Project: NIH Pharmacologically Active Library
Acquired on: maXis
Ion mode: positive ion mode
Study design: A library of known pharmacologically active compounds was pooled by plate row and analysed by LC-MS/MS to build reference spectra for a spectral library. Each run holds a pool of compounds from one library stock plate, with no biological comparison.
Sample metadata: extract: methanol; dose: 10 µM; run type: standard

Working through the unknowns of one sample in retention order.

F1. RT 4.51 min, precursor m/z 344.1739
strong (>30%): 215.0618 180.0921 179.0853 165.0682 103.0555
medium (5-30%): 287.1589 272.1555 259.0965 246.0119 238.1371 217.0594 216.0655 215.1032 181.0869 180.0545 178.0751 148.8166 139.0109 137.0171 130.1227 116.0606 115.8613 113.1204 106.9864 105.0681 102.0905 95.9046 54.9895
Tentatively Clemastine, CN1CCCC1CCOC(C)(c1ccccc1)c1ccc(Cl)cc1 (C21H26ClNO, [M+H]+). Estimated probability 0.56.
Peaks:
- m/z 102.0905 C5H12NO+
- m/z 103.0555 C8H7+
- m/z 105.0681 C8H9+
- m/z 130.1227 C7H16NO+
- m/z 165.0682 C13H9+
- m/z 179.0853 C14H11+
- m/z 215.0618 C14H12Cl+
- m/z 238.1371 C14H21ClN+
Chance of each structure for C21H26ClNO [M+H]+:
- 56% Clemastine, CN1CCCC1CCOC(C)(c1ccccc1)c1ccc(Cl)cc1
- 44% none of these

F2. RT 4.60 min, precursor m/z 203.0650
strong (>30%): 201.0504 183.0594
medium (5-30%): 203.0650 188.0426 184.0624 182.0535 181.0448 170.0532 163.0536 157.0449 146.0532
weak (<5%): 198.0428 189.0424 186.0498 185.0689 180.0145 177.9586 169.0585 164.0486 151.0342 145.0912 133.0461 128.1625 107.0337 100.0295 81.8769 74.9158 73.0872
Tentative composition C13H9F2+. May be an in-source fragment. Estimated probability 0.70.
Peaks:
- m/z 157.0449 C11H6F+ (loss of C2H3F)
- m/z 183.0594 C13H8F+ (loss of HF)
- m/z 203.0650 precursor

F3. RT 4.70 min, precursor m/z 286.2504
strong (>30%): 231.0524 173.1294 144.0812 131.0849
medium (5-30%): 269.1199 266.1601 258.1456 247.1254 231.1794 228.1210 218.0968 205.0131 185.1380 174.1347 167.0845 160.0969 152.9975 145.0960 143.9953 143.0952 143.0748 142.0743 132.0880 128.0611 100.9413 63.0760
Tentatively Dehydroabietylamine, CC(C)c1ccc2c(c1)CCC1C(C)(CN)CCCC21C (C20H31N, [M+H]+). Much of the strong signal is not assigned to this ion.

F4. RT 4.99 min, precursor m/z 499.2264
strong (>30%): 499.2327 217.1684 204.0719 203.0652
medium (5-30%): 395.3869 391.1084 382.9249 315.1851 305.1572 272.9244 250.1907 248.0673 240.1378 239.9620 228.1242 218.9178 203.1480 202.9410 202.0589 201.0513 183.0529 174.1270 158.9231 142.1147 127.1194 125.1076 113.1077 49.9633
Likely JJC8-088, O=S(CCN1CCN(CC(O)Cc2ccccc2)CC1)C(c1ccc(F)cc1)c1ccc(F)cc1 (C28H32F2N2O2S, [M+H]+). Estimated probability 0.70.
Peaks:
- m/z 113.1077 C6H13N2+
- m/z 125.1076 C7H13N2+
- m/z 183.0529 C11H7N2O+
- m/z 228.1242 C9H20F2NOS+
- m/z 305.1572 C18H25O2S+

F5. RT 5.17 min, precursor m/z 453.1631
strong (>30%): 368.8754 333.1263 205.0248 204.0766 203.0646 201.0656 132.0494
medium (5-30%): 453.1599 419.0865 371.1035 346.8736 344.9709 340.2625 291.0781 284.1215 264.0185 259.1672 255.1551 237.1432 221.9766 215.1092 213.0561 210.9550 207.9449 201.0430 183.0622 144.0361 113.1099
Tentative composition C22H31KNaO6+. Another ion of the same compound would help confirm this.

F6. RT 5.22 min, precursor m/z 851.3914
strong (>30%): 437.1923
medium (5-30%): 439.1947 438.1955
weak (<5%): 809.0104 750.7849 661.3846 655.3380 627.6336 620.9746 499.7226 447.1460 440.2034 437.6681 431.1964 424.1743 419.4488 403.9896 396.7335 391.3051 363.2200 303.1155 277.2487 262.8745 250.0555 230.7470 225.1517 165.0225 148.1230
Tentative composition C48H60NaO12+. Estimated probability 0.67.
